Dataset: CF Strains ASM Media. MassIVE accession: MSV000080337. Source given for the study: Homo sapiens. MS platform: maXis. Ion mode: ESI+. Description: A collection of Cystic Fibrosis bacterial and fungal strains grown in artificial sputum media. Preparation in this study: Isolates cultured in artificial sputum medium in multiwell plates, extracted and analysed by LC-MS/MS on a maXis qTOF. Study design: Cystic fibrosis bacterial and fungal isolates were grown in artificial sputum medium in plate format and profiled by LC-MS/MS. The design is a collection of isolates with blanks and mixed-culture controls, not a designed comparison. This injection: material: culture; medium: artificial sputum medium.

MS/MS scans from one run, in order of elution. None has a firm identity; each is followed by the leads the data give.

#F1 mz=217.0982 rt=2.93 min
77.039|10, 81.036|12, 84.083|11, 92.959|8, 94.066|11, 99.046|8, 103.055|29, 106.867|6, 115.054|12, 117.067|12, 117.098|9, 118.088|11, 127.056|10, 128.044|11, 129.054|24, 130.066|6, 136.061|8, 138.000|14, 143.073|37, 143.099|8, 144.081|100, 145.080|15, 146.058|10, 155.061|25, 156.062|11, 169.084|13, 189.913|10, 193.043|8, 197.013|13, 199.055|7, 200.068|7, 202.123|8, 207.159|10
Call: C12H13N2O2+; most likely C12H12N2O2 as [M+H]+. No structure assigned.
Peak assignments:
m/z 155.061 C10H7N2+ (C2H6O2 lost)
m/z 144.081 C10H10N+ (C2H3NO2 lost)
m/z 130.066 C9H8N+ (C3H5NO2 lost)
m/z 117.067 C4H9N2O2+
m/z 115.054 C9H7+
m/z 103.055 C8H7+
m/z 94.066 C6H8N+
m/z 77.039 C6H5+

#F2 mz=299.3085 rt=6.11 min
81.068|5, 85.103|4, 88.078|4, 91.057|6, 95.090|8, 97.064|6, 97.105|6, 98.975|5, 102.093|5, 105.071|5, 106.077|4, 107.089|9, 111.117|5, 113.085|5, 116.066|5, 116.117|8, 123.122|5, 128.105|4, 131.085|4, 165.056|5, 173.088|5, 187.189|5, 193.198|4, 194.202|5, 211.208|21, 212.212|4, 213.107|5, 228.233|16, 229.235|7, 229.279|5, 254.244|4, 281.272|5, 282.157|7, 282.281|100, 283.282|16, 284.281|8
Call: C18H39N2O+; most likely C18H38N2O as [M+H]+. No structure assigned. This scan alone may not settle the call.
Ranked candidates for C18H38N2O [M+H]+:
N-(4-aminobutyl)tetradecanamide, CCCCCCCCCCCCCC(=O)NCCCCN, p=0.17
something else, p=0.83
Peak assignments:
m/z 282.281 C18H36NO+ (NH3 lost)
m/z 228.233 C14H30NO+ (C4H9N lost)
m/z 111.117 C8H15+
m/z 97.064 C6H9O+

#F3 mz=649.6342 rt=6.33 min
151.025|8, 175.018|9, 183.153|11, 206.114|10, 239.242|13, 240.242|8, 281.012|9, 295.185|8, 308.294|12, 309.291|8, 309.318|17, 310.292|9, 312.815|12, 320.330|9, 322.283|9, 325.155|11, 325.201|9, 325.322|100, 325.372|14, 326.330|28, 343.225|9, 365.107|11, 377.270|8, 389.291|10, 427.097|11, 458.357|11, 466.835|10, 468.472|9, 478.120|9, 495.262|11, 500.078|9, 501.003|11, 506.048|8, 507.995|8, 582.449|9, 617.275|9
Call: Tentative composition C40H81N4O2+. This ion alone may not settle the call.
Peak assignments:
m/z 325.322 C20H41N2O+
m/z 322.283 C19H36N3O+
m/z 320.330 C22H42N+
m/z 309.291 C19H37N2O+
m/z 308.294 C20H38NO+
m/z 240.242 C14H30N3+
